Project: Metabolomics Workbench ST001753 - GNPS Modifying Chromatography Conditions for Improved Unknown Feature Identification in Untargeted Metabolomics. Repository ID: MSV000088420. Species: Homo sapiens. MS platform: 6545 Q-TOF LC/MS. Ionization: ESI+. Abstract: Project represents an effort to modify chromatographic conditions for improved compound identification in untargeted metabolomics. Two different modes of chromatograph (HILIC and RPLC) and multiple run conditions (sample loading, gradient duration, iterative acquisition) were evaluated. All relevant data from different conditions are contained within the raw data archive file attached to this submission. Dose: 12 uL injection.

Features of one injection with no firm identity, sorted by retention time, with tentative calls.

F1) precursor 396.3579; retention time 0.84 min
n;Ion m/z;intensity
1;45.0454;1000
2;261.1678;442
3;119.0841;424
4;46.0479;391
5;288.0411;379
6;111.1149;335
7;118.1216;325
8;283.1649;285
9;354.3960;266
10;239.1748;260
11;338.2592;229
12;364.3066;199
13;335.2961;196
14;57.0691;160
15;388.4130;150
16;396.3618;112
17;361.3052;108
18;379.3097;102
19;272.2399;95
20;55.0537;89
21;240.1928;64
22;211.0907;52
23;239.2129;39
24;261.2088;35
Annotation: Fragments with one fitting formula: 118.1216 C6H16NO+, 57.0691 C4H9+, 55.0537 C4H7+.

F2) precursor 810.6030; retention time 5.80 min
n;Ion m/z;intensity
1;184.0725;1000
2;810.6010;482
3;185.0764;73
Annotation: Ion C46H85NO8P+, likely [M+H]+ of C46H84NO8P; structure open. Likely class: Glycerophospholipids.
Annotated peaks: m/z 810.6010 C46H85NO8P+ precursor; m/z 184.0725 C5H15NO4P+

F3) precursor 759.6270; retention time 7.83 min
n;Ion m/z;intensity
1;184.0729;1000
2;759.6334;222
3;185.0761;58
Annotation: Tentatively the lipid SM 38:2;O2 (C43H85N2O6P, [M+H]+). The selected precursor is its M+2 isotope peak.

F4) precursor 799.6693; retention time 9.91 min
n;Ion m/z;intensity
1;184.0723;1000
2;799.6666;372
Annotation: Ion C46H92N2O6P+, likely [M+H]+ of C46H91N2O6P; structure open.
Annotated peaks: m/z 799.6666 C46H92N2O6P+ precursor; m/z 184.0723 C5H15NO4P+

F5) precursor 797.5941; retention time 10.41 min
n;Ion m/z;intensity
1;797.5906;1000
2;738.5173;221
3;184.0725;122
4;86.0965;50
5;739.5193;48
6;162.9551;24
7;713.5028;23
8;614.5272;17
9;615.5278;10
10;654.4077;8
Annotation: Precursor loses C3H9N to 738.5173. Fragments with one fitting formula: 86.0965 C5H12N+.

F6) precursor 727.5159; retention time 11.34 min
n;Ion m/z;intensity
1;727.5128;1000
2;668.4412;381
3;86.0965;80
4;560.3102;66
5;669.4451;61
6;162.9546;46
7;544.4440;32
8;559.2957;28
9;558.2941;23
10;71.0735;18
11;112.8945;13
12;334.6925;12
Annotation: Precursor loses C3H9N to 668.4412. Fragments with one fitting formula: 86.0965 C5H12N+. Commonly read as 86.0965 (leucine or isoleucine immonium), though other structures fit.

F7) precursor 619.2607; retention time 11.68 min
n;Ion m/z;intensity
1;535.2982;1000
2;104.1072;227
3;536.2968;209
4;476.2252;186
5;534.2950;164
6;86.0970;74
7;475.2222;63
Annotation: Fragments with one fitting formula: 104.1072 C5H14NO+, 86.0970 C5H12N+. Commonly read as 104.1072 (choline), though other structures fit.

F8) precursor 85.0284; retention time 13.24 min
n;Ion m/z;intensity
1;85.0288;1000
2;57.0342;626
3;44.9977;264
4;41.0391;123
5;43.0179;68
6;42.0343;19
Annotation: Best ion formula, uncertain: C4H5O2+. May be an in-source fragment.
Annotated peaks: m/z 85.0288 C4H5O2+ precursor; m/z 57.0342 C3H5O+ (loss of CO); m/z 44.9977 CHO2+ (loss of C3H4); m/z 43.0179 C2H3O+ (loss of C2H2O); m/z 41.0391 C3H5+ (loss of CO2)

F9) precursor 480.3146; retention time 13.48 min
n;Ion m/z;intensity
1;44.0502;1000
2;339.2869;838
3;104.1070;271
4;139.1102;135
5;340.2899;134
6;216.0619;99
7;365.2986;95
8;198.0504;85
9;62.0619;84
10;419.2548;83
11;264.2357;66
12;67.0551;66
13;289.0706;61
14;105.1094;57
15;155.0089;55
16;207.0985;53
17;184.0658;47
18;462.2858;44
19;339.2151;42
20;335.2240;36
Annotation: Fragments with one fitting formula: 104.1070 C5H14NO+, 67.0551 C5H7+, 44.0502 C2H6N+. Commonly read as 104.1070 (choline), though other structures fit.

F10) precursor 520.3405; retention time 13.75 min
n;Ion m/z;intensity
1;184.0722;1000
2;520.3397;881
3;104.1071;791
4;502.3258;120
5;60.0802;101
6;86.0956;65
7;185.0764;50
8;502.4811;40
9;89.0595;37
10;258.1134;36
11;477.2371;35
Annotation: Ion C26H51NO7P+, likely [M+H]+ of C26H50NO7P; structure open. Likely class: Glycerophospholipids.
Annotated peaks: m/z 520.3397 C26H51NO7P+ precursor; m/z 502.3258 C26H49NO6P+ (loss of H2O); m/z 184.0722 C5H15NO4P+; m/z 104.1071 C5H14NO+; m/z 86.0956 C5H12N+; m/z 60.0802 C3H10N+

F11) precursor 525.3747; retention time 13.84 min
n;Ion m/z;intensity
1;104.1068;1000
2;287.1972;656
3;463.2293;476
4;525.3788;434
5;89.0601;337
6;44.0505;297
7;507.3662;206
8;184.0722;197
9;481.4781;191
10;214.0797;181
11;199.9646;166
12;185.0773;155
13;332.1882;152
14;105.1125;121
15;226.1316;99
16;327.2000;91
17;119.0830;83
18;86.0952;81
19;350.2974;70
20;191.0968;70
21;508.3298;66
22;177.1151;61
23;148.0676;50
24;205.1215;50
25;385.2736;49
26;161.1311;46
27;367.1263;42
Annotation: Best ion formula, uncertain: C26H55NO7P+. The selected precursor is its M+1 isotope peak.

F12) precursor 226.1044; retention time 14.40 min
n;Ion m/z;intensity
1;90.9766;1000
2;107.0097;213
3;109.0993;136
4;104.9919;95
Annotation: Best ion formula, uncertain: C9H17NNaO4+. Another ion of the same compound would help confirm this. Some main peaks are unassigned, so the spectrum may be mixed.

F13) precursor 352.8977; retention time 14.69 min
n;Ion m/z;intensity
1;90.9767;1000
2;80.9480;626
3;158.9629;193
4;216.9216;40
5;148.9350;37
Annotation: Reads as inorganic or metal-containing ion.

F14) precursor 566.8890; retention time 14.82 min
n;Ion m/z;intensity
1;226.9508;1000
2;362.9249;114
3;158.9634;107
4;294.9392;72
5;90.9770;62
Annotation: Reads as inorganic or metal-containing ion.

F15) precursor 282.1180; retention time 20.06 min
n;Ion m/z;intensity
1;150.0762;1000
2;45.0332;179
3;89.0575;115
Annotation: Precursor loses C5H8O4 to 150.0762. Fragments with one fitting formula: 45.0332 C2H5O+. Formula candidates: C10H20NO8+ (61% of fragment height).

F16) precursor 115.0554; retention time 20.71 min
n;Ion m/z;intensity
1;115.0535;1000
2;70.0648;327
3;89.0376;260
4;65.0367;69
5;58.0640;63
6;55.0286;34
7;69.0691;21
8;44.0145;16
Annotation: Fragments with one fitting formula: 69.0691 C5H9+.

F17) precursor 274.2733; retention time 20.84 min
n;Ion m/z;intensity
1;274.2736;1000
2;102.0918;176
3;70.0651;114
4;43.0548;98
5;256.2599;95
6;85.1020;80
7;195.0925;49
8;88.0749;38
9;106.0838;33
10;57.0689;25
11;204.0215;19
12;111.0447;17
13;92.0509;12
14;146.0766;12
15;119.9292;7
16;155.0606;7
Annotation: Tentatively Lauryldiethanolamine, CCCCCCCCCCCCN(CCO)CCO or a related isomer (C16H35NO2, [M+H]+).
Possible structures (probability): Lauryldiethanolamine, CCCCCCCCCCCCN(CCO)CCO as [M+H]+, p=0.39; Palmitic acid, CCCCCCCCCCCCCCCC(=O)O as [M+NH4]+, p=0.05; not listed, p=0.56
Annotated peaks: m/z 274.2736 C16H36NO2+ precursor; m/z 102.0918 C5H12NO+; m/z 88.0749 C4H10NO+; m/z 85.1020 C6H13+; m/z 70.0651 C4H8N+; m/z 57.0689 C4H9+; m/z 43.0548 C3H7+

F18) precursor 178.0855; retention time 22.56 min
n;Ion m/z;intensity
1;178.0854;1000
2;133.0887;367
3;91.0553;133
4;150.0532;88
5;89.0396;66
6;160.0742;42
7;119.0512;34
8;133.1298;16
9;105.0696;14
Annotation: Ion C10H12NO2+, likely [M+H]+ of C10H11NO2; structure open. This scan alone may not settle the call.
Possible structures for C10H13NO3 [M+H-H2O]+ (probability): N-Acetyldopamine, CC(=O)NCCc1ccc(O)c(O)c1, p=0.14; not listed, p=0.86

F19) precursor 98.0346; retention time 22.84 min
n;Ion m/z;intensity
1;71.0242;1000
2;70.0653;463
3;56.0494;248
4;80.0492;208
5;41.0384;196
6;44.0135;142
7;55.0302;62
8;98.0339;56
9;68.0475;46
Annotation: Ion C3H4N3O+, likely [M+H]+ of C3H3N3O; structure open.
Annotated peaks: m/z 98.0339 C3H4N3O+ precursor; m/z 71.0242 C2H3N2O+ (loss of HCN); m/z 44.0135 CH2NO+ (loss of C2H2N2)
